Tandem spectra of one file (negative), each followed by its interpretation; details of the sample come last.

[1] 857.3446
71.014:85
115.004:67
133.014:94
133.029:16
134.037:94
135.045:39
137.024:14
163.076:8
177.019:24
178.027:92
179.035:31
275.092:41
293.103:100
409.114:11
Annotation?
Small ions: 137.024 C7H5O3-, 115.004 C4H3O4-, 71.014 C3H3O2-. CE 27.5.

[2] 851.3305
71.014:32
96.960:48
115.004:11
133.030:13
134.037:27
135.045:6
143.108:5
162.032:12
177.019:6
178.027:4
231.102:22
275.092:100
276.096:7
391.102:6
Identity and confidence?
Small ions: 115.004 C4H3O4-, 71.014 C3H3O2-. CE 27.5.

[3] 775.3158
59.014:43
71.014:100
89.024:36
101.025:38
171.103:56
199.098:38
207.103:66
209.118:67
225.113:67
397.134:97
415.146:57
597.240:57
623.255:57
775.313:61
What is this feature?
Small ions: 101.025 C4H5O3-, 89.024 C3H5O3-, 71.014 C3H3O2-, 59.014 C2H3O2-. Commonly read as 89.024 (lactate), though other structures fit. CE 27.5.

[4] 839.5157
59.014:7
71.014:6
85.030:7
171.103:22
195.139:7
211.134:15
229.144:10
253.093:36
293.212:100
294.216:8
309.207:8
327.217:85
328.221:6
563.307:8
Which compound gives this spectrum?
Small ions: 85.030 C4H5O2-, 71.014 C3H3O2-, 59.014 C2H3O2-. CE 27.5.

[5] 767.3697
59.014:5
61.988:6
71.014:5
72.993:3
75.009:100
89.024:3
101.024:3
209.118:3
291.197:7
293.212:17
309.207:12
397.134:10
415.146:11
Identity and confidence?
Small ions: 75.009 C2H3O3-, 59.014 C2H3O2-. CE 27.5.

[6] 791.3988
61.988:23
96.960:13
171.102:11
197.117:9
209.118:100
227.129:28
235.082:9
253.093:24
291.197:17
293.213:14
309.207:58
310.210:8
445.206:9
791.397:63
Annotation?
Unknown. CE 27.5.

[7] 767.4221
59.014:4
69.035:3
167.108:4 C10H15O2-
179.144:4
195.139:11 C12H19O2-
205.123:10 C13H17O2-
209.118:5 C12H17O3-
223.134:100 C13H19O3-
224.137:6
253.093:6 C9H17O8-
289.181:6
307.191:17 C18H27O4-
445.208:4
543.280:5
What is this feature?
Likely formula C40H64O14 ([M-H]-, ion C40H63O14-). Estimated probability 0.83. CE 27.5.

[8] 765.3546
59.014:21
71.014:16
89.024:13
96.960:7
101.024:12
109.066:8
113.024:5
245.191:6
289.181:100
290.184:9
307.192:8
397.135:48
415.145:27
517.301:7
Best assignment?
Ion formula probably C35H57O18-. CE 27.5.

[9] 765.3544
59.014:39 C2H3O2-
71.014:30 C3H3O2-
89.024:28 C3H5O3-
101.024:24 C4H5O3-
113.024:11 C5H5O3-
191.144:10 C13H19O-
209.118:22 C12H17O3-
245.191:18
289.181:78 C18H25O3-
307.191:100
308.195:10
397.135:55 C15H25O12-
415.146:48 C15H27O13-
705.332:11
Best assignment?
Ion formula probably C35H57O18-. Estimated probability 0.63. CE 27.5.

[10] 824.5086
78.959:22 O3P-
97.066:15 C6H9O-
151.113:15 C10H15O-
165.128:20 C11H17O-
179.108:9 C11H15O2-
181.123:25 C11H17O2-
191.108:15 C12H15O2-
209.118:100 C12H17O3-
245.191:13 C17H25O-
277.217:59 C18H29O2-
289.181:14 C18H25O3-
307.191:61 C18H27O4-
502.294:79 C25H45NO7P-
503.298:8
Annotation?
Likely formula C44H76NO11P ([M-H]-, ion C44H75NO11P-). Class: Glycerophospholipids. Estimated probability 0.78. CE 27.5.
Possible structures for C44H76NO11P [M-H]- (probability): CCC=CCC=CCC=CCCCCCCCC(=O)OCC(COP(=O)([O-])OCC[N+](C)(C)C)OC(=O)CC=CCC1C(O)CC(O)C1C=CC(O)CCCCC: 0.10; CCC=CCC=CCC=CCCCCCCCC(=O)OC(COC(=O)CC=CCC1C(O)CC(O)C1C=CC(O)CCCCC)COP(=O)([O-])OCC[N+](C)(C)C: 0.04; other: 0.86

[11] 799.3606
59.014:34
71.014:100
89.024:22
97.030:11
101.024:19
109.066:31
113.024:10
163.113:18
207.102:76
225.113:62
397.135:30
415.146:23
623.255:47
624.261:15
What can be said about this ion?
Small ions: 113.024 C5H5O3-, 109.066 C7H9O-, 101.024 C4H5O3-, 97.030 C5H5O2-, 89.024 C3H5O3-, 71.014 C3H3O2-, 59.014 C2H3O2-. Commonly read as 89.024 (lactate), though other structures fit. CE 27.5.

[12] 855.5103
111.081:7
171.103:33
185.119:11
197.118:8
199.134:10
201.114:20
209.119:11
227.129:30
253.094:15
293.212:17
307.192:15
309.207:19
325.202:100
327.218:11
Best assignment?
Small ions: 171.103 C9H15O3-, 111.081 C7H11O-. CE 27.5.

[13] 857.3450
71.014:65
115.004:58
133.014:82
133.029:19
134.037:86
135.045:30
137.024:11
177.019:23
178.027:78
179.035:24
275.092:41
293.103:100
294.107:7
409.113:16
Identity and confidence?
Small ions: 137.024 C7H5O3-, 115.004 C4H3O4-, 71.014 C3H3O2-. CE 27.5.

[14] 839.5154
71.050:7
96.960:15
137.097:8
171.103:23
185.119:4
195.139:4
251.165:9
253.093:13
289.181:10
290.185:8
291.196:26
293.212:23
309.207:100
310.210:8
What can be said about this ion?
Small ions: 137.097 C9H13O-, 71.050 C4H7O-. CE 27.5.

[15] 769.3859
59.014:83 C2H3O2-
71.014:57 C3H3O2-
73.029:10 C3H5O2-
85.029:24 C4H5O2-
89.024:32 C3H5O3-
101.024:36 C4H5O3-
113.024:27 C5H5O3-
119.035:10 C4H7O4-
665.375:100
666.378:18
683.385:66
684.390:13
725.396:57
726.398:13
Identity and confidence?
Likely formula C35H62O18 ([M-H]-, ion C35H61O18-). Estimated probability 0.88. CE 27.5.

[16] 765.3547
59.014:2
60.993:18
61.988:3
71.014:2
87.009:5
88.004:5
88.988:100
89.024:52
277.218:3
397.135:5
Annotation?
Small ions: 89.024 C3H5O3-, 87.009 C3H3O3-. Commonly read as 89.024 (lactate), though other structures fit. CE 27.5.

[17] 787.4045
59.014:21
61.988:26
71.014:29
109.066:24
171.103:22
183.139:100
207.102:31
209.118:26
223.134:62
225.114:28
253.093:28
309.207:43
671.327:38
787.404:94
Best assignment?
Small ions: 171.103 C9H15O3-, 109.066 C7H9O-, 71.014 C3H3O2-, 59.014 C2H3O2-. CE 27.5.

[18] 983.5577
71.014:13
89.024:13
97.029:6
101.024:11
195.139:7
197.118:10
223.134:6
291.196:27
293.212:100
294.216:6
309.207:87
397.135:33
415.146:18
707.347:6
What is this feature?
Small ions: 101.024 C4H5O3-, 97.029 C5H5O2-, 89.024 C3H5O3-, 71.014 C3H3O2-. CE 27.5.

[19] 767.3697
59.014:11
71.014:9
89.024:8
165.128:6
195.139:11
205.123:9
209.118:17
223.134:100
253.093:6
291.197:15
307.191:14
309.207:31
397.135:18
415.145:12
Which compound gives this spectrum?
Small ions: 89.024 C3H5O3-, 71.014 C3H3O2-, 59.014 C2H3O2-. CE 27.5.

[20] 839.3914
59.014:100 C2H3O2-
71.014:46 C3H3O2-
73.030:11 C3H5O2-
85.030:22 C4H5O2-
89.024:14 C3H5O3-
96.960:13
101.024:25 C4H5O3-
113.025:26 C5H5O3-
125.024:14 C6H5O3-
631.369:42
649.380:69 C32H57O13-
667.392:19 C32H59O14-
691.390:29
709.402:45 C34H61O15-
What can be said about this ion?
Ion formula probably C38H63O20-. Estimated probability 0.73. CE 27.5.

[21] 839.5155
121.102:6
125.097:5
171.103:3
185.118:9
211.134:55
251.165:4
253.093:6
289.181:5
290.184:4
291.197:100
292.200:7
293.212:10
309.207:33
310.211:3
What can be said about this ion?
Small ions: 125.097 C8H13O-, 121.102 C9H13-. CE 27.5.

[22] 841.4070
59.014:100 C2H3O2-
71.014:47 C3H3O2-
85.030:21 C4H5O2-
89.024:10 C3H5O3-
96.960:9
101.024:21 C4H5O3-
113.024:23 C5H5O3-
125.025:11 C6H5O3-
489.341:11
633.385:42
651.395:57
669.406:12
693.406:37
711.416:41
Annotation?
Ion formula probably C38H65O20-. Estimated probability 0.81. CE 27.5.

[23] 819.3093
59.014:5 C2H3O2-
96.960:29
122.061:6 C7H8NO-
136.077:10 C8H10NO-
190.051:5 C10H8NO3-
214.124:10 C14H16NO-
229.098:4 C13H13N2O2-
241.098:7
242.106:16 C14H14N2O2-•
257.129:81 C15H17N2O2-
258.133:5
301.119:100
302.122:8
517.182:23 C22H31NO13-•
What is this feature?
Ion formula C41H47N4O14-; adduct and structure open. Estimated probability 0.93. CE 27.5.

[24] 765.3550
59.014:37 C2H3O2-
61.988:10
71.014:29 C3H3O2-
89.024:24 C3H5O3-
101.024:21 C4H5O3-
113.025:10 C5H5O3-
125.097:8 C8H13O-
191.144:9 C13H19O-
209.118:21 C12H17O3-
245.191:18
289.181:85 C18H25O3-
307.191:100 C18H27O4-
397.135:64
415.145:49
What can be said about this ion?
Ion formula probably C35H57O18-. Estimated probability 0.63. CE 27.5.

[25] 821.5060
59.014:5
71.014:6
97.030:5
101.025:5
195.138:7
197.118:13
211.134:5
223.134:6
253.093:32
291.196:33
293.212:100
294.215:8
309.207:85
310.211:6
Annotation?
Small ions: 101.025 C4H5O3-, 97.030 C5H5O2-, 71.014 C3H3O2-, 59.014 C2H3O2-. CE 27.5.

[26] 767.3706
59.014:40 C2H3O2-
61.988:36
71.014:26 C3H3O2-
89.024:19 C3H5O3-
96.960:19
101.024:18 C4H5O3-
197.118:22 C11H17O3-
211.134:24 C12H19O3-
291.197:35 C18H27O3-
309.207:100 C18H29O4-
310.210:12
397.135:51 C15H25O12-
415.146:45 C15H27O13-
535.197:17
Best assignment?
Ion formula probably C35H59O18-. Estimated probability 0.56. CE 27.5.

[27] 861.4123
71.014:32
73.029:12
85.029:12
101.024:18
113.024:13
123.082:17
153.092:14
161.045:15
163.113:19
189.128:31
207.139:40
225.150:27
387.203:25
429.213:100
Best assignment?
Small ions: 163.113 C11H15O-, 123.082 C8H11O-, 113.024 C5H5O3-, 101.024 C4H5O3-, 85.029 C4H5O2-, 73.029 C3H5O2-, 71.014 C3H3O2-. CE 27.5.

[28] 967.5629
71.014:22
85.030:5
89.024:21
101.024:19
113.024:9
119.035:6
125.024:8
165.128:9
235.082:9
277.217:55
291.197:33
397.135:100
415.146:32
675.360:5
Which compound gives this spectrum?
Small ions: 125.024 C6H5O3-, 113.024 C5H5O3-, 101.024 C4H5O3-, 89.024 C3H5O3-, 71.014 C3H3O2-. Commonly read as 89.024 (lactate), though other structures fit. CE 27.5.

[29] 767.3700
59.014:27 C2H3O2-
71.014:22 C3H3O2-
89.024:16 C3H5O3-
97.029:9 C5H5O2-
101.024:16 C4H5O3-
113.024:7 C5H5O3-
165.129:6 C11H17O-
235.083:6 C9H15O7-
291.196:32
309.207:100 C18H29O4-
310.210:9
397.135:50
415.146:42 C15H27O13-
707.351:11 C33H55O16- (C2H4O2 lost)
What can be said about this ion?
Ion formula probably C35H59O18-. Estimated probability 0.56. CE 27.5.

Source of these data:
Study organism: Boehmeria nivea
Acquired on: Q Exactive
Dataset: Reference metabolome of Boehmeria nivea, several tissues, redundant spectra removed
